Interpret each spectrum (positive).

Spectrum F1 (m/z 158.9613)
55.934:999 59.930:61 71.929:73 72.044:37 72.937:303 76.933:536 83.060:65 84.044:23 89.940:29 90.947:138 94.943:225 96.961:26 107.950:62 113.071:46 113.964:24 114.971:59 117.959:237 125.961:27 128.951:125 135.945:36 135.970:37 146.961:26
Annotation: Reads as inorganic or metal-containing ion. (p = 0.80). Observed at 8.2 min.

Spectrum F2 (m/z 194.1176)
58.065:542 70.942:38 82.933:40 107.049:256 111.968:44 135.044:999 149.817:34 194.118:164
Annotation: Tentatively (4-carboxyphenyl)methyl-trimethylazanium, C[N+](C)(C)Cc1ccc(C(=O)O)cc1 (C11H16NO2, [M]+). (p = 0.58). Observed at 8.3 min.
Annotated peaks: 58.065: C3H8N+; 107.049: C7H7O+ (C4H9NO lost); 135.044: C8H7O2+ (C3H9N lost); 194.118: precursor
Candidates for C11H16NO2 [M]+, with the chance of each: 0.58 (4-carboxyphenyl)methyl-trimethylazanium, C[N+](C)(C)Cc1ccc(C(=O)O)cc1; 0.06 (3-carboxyphenyl)methyl-trimethylazanium, C[N+](C)(C)Cc1cccc(C(=O)O)c1; 0.36 something else

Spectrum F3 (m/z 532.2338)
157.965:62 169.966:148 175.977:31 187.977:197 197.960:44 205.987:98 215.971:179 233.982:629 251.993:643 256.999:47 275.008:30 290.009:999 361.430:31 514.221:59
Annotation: Tentative formulas, best first: C26H39NNaO7S+ (92% of fragment height). Observed at 8.1 min.

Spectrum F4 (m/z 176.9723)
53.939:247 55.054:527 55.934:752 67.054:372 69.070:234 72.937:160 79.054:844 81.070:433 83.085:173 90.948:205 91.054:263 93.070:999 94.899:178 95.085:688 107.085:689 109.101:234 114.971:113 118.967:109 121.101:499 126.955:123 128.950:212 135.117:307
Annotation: Reads as inorganic or metal-containing ion. This scan alone may not settle the call. (p = 0.78). Observed at 8.3 min.

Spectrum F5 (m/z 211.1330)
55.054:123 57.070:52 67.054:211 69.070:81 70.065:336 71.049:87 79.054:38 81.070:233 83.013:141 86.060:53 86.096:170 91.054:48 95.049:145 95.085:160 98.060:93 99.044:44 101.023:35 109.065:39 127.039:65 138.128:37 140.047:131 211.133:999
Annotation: Fragments with one fitting formula: 138.128 C9H16N+, 109.065 C7H9O+, 101.023 C4H5O3+, 99.044 C5H7O2+, 95.085 C7H11+, 95.049 C6H7O+, 91.054 C7H7+, 86.096 C5H12N+, 83.013 C4H3O2+, 81.070 C6H9+, 79.054 C6H7+, 71.049 C4H7O+, 69.070 C5H9+, 67.054 C5H7+, 57.070 C4H9+, 55.054 C4H7+. Commonly read as 86.096 (leucine or isoleucine immonium), though other structures fit. Observed at 8.1 min.

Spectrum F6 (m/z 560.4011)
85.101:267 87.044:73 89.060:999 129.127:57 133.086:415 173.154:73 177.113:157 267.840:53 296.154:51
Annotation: Tentatively CCCCCCOCCOCCOCCOCCOCCOCCOCCOCCOCCOCCO (C26H54O11, [M+NH4]+). Likely class: Organooxygen compounds. (p = 0.52). Observed at 8.2 min.
Annotated peaks: 85.101: C6H13+; 87.044: C4H7O2+; 89.060: C4H9O2+; 129.127: C8H17O+; 133.086: C6H13O3+; 173.154: C10H21O2+; 177.113: C8H17O4+
Candidates for C26H54O11 [M+NH4]+, with the chance of each: 0.52 CCCCCCOCCOCCOCCOCCOCCOCCOCCOCCOCCOCCO; 0.03 CCC(C)CCOCCOCCOCCOCCOCCOCCOCCOCCOCCOCCO (in silico); 0.45 something else

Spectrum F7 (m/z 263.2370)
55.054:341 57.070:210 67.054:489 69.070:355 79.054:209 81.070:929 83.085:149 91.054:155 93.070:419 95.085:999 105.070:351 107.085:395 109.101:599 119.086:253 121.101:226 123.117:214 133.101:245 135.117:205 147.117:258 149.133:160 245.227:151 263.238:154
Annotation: Composition C18H31O+; not identified further. Likely class: Fatty Acyls. (p = 1.00). Observed at 8.0 min.
Annotated peaks: 55.054: C4H7+; 57.070: C4H9+; 67.054: C5H7+; 69.070: C5H9+; 79.054: C6H7+; 81.070: C6H9+; 83.085: C6H11+; 91.054: C7H7+; 93.070: C7H9+; 95.085: C7H11+; 105.070: C8H9+; 107.085: C8H11+; 109.101: C8H13+; 119.086: C9H11+; 121.101: C9H13+; 123.117: C9H15+; 133.101: C10H13+; 135.117: C10H15+; 147.117: C11H15+; 149.133: C11H17+; 245.227: C18H29+ (H2O lost); 263.238: precursor

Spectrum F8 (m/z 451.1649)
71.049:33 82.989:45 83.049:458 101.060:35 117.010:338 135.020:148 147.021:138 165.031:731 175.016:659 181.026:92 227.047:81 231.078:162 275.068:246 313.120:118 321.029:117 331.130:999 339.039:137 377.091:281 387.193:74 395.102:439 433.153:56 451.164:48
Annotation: Best ion formula, uncertain: C19H33O8P2+. (p = 0.61). Observed at 8.0 min.
Annotated peaks: 82.989: H4O3P+; 83.049: C5H7O+; 135.020: C4H8O3P+; 147.021: C5H8O3P+; 165.031: C5H10O4P+; 175.016: C6H8O4P+; 181.026: C5H10O5P+; 227.047: C10H12O4P+; 231.078: C10H16O4P+; 313.120: C15H22O5P+; 321.029: C11H15O7P2+; 339.039: C11H17O8P2+; 377.091: C15H23O7P2+ (C4H10O lost); 395.102: C15H25O8P2+ (C4H8 lost); 433.153: C19H31O7P2+ (H2O lost); 451.164: precursor

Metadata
Organism or sample type: Amycolatopsis japonicum
MS platform: Orbitrap ID-X
Preparation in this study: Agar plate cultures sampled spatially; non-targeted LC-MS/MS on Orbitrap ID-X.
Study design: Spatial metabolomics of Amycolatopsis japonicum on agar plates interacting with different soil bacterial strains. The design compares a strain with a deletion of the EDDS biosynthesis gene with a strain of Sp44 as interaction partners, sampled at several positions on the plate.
Setting: agar plate
Data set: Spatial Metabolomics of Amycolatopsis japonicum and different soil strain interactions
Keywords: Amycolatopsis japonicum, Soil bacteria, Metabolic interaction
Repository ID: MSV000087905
